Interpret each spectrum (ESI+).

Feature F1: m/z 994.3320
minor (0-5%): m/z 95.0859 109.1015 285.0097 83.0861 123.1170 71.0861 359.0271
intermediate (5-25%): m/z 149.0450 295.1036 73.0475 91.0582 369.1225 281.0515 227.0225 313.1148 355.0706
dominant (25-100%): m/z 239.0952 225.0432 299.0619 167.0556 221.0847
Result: Likely siloxane background ion. Eluted at 13.5 min.

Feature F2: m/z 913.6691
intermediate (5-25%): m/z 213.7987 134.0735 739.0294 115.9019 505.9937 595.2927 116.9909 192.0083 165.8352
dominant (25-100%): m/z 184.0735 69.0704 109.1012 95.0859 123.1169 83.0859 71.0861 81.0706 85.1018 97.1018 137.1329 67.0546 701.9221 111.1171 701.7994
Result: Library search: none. No formula scored well. By mass alone: 137.1329 C10H17+, 123.1169 C9H15+, 111.1171 C8H15+, 109.1012 C8H13+, 97.1018 C7H13+, 95.0859 C7H11+, 85.1018 C6H13+, 83.0859 C6H11+, 81.0706 C6H9+, 71.0861 C5H11+, 69.0704 C5H9+, 67.0546 C5H7+. Eluted at 13.5 min.

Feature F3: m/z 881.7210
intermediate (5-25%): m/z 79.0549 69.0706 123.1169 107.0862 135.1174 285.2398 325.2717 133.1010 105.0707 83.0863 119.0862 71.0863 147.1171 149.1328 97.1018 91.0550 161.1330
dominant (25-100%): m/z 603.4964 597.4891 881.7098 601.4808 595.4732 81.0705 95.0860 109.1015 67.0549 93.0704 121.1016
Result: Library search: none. No formula scored well. By mass alone: 161.1330 C12H17+, 149.1328 C11H17+, 147.1171 C11H15+, 135.1174 C10H15+, 123.1169 C9H15+, 121.1016 C9H13+, 119.0862 C9H11+, 109.1015 C8H13+, 107.0862 C8H11+, 105.0707 C8H9+, 97.1018 C7H13+, 95.0860 C7H11+, 93.0704 C7H9+, 91.0550 C7H7+, 83.0863 C6H11+, 81.0705 C6H9+, 79.0549 C6H7+, 71.0863 C5H11+, 69.0706 C5H9+, 67.0549 C5H7+. Eluted at 13.5 min.

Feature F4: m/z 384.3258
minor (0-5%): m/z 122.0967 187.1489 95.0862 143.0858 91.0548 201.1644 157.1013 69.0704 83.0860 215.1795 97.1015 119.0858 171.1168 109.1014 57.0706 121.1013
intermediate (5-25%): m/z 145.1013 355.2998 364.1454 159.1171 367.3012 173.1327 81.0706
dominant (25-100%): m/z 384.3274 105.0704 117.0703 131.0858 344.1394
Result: Tentative composition C26H42NO+. Eluted at 13.6 min.
Assigned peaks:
  69.0704 C5H9+
  81.0706 C6H9+
  83.0860 C6H11+
  91.0548 C7H7+
  95.0862 C7H11+
  97.1015 C7H13+
  105.0704 C8H9+
  117.0703 C9H9+
  119.0858 C9H11+
  122.0967 C8H12N+
  131.0858 C10H11+
  143.0858 C11H11+
  145.1013 C11H13+
  157.1013 C12H13+
  159.1171 C12H15+
  173.1327 C13H17+
  187.1489 C14H19+
  201.1644 C15H21+
  215.1795 C16H23+
  355.2998 C25H39O+ (loss of CH3N)
  367.3012 C26H39O+ (loss of NH3)
  384.3274 C26H42NO+ precursor

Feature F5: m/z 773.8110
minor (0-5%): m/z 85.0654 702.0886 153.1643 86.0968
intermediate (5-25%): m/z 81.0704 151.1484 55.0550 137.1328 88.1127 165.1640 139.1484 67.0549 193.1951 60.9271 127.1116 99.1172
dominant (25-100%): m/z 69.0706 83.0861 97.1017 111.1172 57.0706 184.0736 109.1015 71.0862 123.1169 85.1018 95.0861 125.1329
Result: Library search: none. No formula scored well. By mass alone: 165.1640 C12H21+, 151.1484 C11H19+, 139.1484 C10H19+, 137.1328 C10H17+, 125.1329 C9H17+, 123.1169 C9H15+, 111.1172 C8H15+, 109.1015 C8H13+, 99.1172 C7H15+, 97.1017 C7H13+, 95.0861 C7H11+, 88.1127 C5H14N+, 85.1018 C6H13+, 83.0861 C6H11+, 81.0704 C6H9+, 71.0862 C5H11+, 69.0706 C5H9+, 67.0549 C5H7+, 57.0706 C4H9+, 55.0550 C4H7+. Eluted at 13.6 min.

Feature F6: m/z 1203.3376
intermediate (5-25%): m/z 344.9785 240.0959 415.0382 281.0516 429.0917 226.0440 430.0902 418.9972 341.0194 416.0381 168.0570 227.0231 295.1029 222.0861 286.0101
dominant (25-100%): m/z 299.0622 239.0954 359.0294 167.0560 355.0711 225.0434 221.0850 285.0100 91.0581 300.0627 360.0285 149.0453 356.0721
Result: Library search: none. No formula scored well. By mass alone: 149.0453 C5H9O5+. Eluted at 13.6 min.

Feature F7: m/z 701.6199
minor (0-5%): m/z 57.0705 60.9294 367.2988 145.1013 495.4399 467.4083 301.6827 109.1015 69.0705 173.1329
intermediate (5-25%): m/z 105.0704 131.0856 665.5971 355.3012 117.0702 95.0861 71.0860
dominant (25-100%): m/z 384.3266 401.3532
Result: Tentative composition C44H81N2O4+. Eluted at 13.7 min.
Candidates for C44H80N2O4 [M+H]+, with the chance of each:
  CCCCCCC(O)CCCCCCCCCCC(=O)NCc1cccc(CNC(=O)CCCCCCCCCCC(O)CCCCCC)c1: 32%
  other: 68%
Assigned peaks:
  57.0705 C4H9+
  71.0860 C5H11+
  95.0861 C7H11+
  105.0704 C8H9+
  117.0702 C9H9+
  131.0856 C10H11+
  355.3012 C25H39O+
  384.3266 C26H42NO+
  401.3532 C26H45N2O+

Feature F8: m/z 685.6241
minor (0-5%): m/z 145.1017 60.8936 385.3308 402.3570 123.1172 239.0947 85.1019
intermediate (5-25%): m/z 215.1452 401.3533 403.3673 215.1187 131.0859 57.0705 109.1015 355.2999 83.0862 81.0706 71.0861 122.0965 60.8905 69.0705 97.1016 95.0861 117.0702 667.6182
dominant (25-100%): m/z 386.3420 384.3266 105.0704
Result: Tentative composition C44H81N2O3+. Eluted at 13.7 min.
Assigned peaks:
  57.0705 C4H9+
  69.0705 C5H9+
  71.0861 C5H11+
  81.0706 C6H9+
  83.0862 C6H11+
  95.0861 C7H11+
  97.1016 C7H13+
  105.0704 C8H9+
  109.1015 C8H13+
  117.0702 C9H9+
  122.0965 C8H12N+
  123.1172 C9H15+
  131.0859 C10H11+
  145.1017 C11H13+
  215.1187 C13H15N2O+
  355.2999 C25H39O+
  384.3266 C26H42NO+
  386.3420 C26H44NO+
  401.3533 C26H45N2O+
  667.6182 C44H79N2O2+ (loss of H2O)

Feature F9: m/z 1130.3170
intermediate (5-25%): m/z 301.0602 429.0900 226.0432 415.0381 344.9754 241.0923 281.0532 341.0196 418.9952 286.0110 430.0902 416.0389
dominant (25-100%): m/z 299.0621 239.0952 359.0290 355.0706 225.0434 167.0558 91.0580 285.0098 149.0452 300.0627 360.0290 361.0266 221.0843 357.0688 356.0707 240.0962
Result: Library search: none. No formula scored well. By mass alone: 149.0452 C5H9O5+. Eluted at 13.8 min.

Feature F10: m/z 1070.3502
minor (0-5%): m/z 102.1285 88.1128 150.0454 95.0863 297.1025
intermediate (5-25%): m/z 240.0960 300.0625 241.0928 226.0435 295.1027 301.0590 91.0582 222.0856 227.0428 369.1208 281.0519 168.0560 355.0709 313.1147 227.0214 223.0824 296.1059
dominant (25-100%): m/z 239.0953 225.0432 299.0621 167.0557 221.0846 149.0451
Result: Likely siloxane background ion. Eluted at 13.8 min.

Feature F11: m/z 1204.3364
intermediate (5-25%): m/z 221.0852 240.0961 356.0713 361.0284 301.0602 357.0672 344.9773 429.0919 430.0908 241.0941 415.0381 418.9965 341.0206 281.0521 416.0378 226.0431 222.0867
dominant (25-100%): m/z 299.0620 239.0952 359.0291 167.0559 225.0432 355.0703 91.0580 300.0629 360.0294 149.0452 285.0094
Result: Likely siloxane background ion. Eluted at 13.8 min.

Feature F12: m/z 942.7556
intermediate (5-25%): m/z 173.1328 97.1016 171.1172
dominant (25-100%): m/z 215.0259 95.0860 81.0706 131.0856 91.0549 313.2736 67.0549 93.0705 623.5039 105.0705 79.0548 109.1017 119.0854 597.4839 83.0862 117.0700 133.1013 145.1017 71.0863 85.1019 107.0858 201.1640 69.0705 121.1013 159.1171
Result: Composition C61H100NO6+; not identified further. Eluted at 13.8 min.
Assigned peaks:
  67.0549 C5H7+
  69.0705 C5H9+
  71.0863 C5H11+
  79.0548 C6H7+
  81.0706 C6H9+
  83.0862 C6H11+
  85.1019 C6H13+
  91.0549 C7H7+
  93.0705 C7H9+
  95.0860 C7H11+
  97.1016 C7H13+
  105.0705 C8H9+
  107.0858 C8H11+
  109.1017 C8H13+
  117.0700 C9H9+
  119.0854 C9H11+
  121.1013 C9H13+
  131.0856 C10H11+
  133.1013 C10H13+
  145.1017 C11H13+
  159.1171 C12H15+
  171.1172 C13H15+
  173.1328 C13H17+
  201.1640 C15H21+
  623.5039 C41H67O4+

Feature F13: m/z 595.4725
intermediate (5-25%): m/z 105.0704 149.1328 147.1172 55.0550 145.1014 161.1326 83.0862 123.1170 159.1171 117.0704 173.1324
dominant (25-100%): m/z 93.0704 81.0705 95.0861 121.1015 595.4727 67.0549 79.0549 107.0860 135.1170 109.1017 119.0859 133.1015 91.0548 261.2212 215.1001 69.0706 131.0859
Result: Tentative composition C39H63O4+. Eluted at 13.9 min.
Assigned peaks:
  55.0550 C4H7+
  67.0549 C5H7+
  69.0706 C5H9+
  79.0549 C6H7+
  81.0705 C6H9+
  83.0862 C6H11+
  91.0548 C7H7+
  93.0704 C7H9+
  95.0861 C7H11+
  105.0704 C8H9+
  107.0860 C8H11+
  109.1017 C8H13+
  117.0704 C9H9+
  119.0859 C9H11+
  121.1015 C9H13+
  123.1170 C9H15+
  131.0859 C10H11+
  133.1015 C10H13+
  135.1170 C10H15+
  145.1014 C11H13+
  147.1172 C11H15+
  149.1328 C11H17+
  159.1171 C12H15+
  161.1326 C12H17+
  173.1324 C13H17+
  595.4727 C39H63O4+ precursor

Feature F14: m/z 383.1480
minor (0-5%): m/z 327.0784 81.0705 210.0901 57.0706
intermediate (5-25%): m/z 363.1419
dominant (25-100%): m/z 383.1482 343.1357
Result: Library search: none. No formula scored well. Mass differences fit HF to 363.1419. By mass alone: 81.0705 C6H9+. Eluted at 14.0 min.

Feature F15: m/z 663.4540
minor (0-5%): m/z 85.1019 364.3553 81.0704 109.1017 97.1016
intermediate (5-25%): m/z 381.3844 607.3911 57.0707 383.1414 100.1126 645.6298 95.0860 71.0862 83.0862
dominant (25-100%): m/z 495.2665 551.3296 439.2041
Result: [M+H]+ of C42H63O4P; probably Tris(2,4-di-tert-butylphenyl)phosphate, CC(C)(C)c1ccc(OP(=O)(Oc2ccc(C(C)(C)C)cc2C(C)(C)C)Oc2ccc(C(C)(C)C)cc2C(C)(C)C)c(C(C)(C)C)c1 or a near isomer. Eluted at 14.0 min.
Candidates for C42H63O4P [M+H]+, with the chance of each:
  Tris(2,4-di-tert-butylphenyl)phosphate, CC(C)(C)c1ccc(OP(=O)(Oc2ccc(C(C)(C)C)cc2C(C)(C)C)Oc2ccc(C(C)(C)C)cc2C(C)(C)C)c(C(C)(C)C)c1: 38%
  tris(3,5-ditert-butylphenyl) phosphate, CC(C)(C)c1cc(OP(=O)(Oc2cc(C(C)(C)C)cc(C(C)(C)C)c2)Oc2cc(C(C)(C)C)cc(C(C)(C)C)c2)cc(C(C)(C)C)c1: 4%
  other: 58%
Assigned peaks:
  57.0707 C4H9+
  71.0862 C5H11+
  83.0862 C6H11+
  85.1019 C6H13+
  95.0860 C7H11+
  383.1414 C22H24O4P+
  439.2041 C26H32O4P+
  495.2665 C30H40O4P+
  551.3296 C34H48O4P+

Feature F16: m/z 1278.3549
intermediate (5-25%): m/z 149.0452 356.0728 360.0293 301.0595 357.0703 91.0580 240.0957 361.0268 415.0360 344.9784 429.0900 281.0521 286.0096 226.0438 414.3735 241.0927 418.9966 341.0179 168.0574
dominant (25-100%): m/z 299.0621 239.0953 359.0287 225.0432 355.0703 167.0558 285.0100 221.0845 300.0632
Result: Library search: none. No formula scored well. By mass alone: 149.0452 C5H9O5+. Eluted at 14.0 min.

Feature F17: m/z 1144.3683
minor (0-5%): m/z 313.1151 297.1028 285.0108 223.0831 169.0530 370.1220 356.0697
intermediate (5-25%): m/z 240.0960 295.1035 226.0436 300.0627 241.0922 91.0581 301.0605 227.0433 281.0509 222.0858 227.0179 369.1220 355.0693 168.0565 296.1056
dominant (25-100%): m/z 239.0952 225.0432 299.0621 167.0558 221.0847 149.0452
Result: Likely siloxane background ion. Eluted at 14.0 min.

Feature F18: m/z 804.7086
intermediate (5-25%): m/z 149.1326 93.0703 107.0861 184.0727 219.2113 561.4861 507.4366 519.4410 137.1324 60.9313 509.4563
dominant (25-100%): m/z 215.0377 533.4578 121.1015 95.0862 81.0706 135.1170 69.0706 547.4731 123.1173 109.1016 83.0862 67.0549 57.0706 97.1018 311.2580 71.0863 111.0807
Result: Composition C50H94NO6+; not identified further. Eluted at 14.0 min.
Assigned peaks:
  57.0706 C4H9+
  67.0549 C5H7+
  69.0706 C5H9+
  71.0863 C5H11+
  81.0706 C6H9+
  83.0862 C6H11+
  93.0703 C7H9+
  95.0862 C7H11+
  97.1018 C7H13+
  107.0861 C8H11+
  109.1016 C8H13+
  111.0807 C7H11O+
  121.1015 C9H13+
  123.1173 C9H15+
  135.1170 C10H15+
  137.1324 C10H17+
  149.1326 C11H17+
  219.2113 C16H27+
  519.4410 C33H59O4+
  533.4578 C34H61O4+
  547.4731 C35H63O4+

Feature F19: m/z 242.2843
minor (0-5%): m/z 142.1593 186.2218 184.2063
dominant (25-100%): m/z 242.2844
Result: [M]+ of C16H36N; probably Tetrabutylammonium, CCCC[N+](CCCC)(CCCC)CCCC or a near isomer. Class: Organonitrogen compounds. Eluted at 14.0 min.
Candidates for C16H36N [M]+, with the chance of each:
  Tetrabutylammonium, CCCC[N+](CCCC)(CCCC)CCCC: 48%
  other: 52%
Assigned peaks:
  142.1593 C9H20N+
  184.2063 C12H26N+ (loss of C4H10)
  186.2218 C12H28N+ (loss of C4H8)
  242.2844 C16H36N+ precursor

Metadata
Sample origin: Danio rerio
MS platform: Thermo Q Exactive HF-X Orbitrap
Study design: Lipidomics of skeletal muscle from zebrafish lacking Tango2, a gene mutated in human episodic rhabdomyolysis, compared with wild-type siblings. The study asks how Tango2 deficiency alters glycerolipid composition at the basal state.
Sample metadata: time: 4 weeks; material: muscle; method: reversed phase C18, positive/negative switching, lipidomics; genotype: tango2 mutant; chromatography: Reversed phase; ACQUITY UPLC BEH C18 (100 x 2.1mm,1.7um)
Project: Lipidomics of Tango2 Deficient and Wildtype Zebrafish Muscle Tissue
